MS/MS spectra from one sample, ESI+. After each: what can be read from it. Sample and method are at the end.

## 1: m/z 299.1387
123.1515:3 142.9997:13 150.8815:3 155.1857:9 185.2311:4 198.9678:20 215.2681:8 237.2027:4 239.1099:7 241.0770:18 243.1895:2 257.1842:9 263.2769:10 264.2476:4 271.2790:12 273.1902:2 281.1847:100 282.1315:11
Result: Best ion formula, uncertain: C17H19N2O3+. A better scan would help confirm this. Some main peaks are unassigned, so the spectrum may be mixed. It comes off at 3.5 min.

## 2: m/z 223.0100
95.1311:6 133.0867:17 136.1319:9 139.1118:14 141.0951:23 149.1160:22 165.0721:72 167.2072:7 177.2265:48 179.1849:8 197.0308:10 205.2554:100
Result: No annotation. It comes off at 2.1 min.

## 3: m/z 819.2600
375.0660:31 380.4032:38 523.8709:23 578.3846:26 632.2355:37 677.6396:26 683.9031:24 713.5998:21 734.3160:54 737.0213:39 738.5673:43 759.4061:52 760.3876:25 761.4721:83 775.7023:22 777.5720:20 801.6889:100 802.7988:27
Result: Best ion formula, uncertain: C44H44NaO14+. Some main peaks are unassigned, so the spectrum may be mixed. It comes off at 13.7 min.

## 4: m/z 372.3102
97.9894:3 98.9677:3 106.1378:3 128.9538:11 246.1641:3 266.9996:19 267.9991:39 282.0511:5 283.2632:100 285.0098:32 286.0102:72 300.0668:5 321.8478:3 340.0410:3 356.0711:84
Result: Best ion formula, uncertain: C21H42NO4+. A better scan would help confirm this. Some main peaks are unassigned, so the spectrum may be mixed. It comes off at 8.6 min.

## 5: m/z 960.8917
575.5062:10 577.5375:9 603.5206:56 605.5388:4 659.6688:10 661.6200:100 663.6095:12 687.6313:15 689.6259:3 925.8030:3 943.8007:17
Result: The ion is C61H118NO6+. It comes off at 29.2 min.

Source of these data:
Instrument: LTQ Velos ETD
Sample: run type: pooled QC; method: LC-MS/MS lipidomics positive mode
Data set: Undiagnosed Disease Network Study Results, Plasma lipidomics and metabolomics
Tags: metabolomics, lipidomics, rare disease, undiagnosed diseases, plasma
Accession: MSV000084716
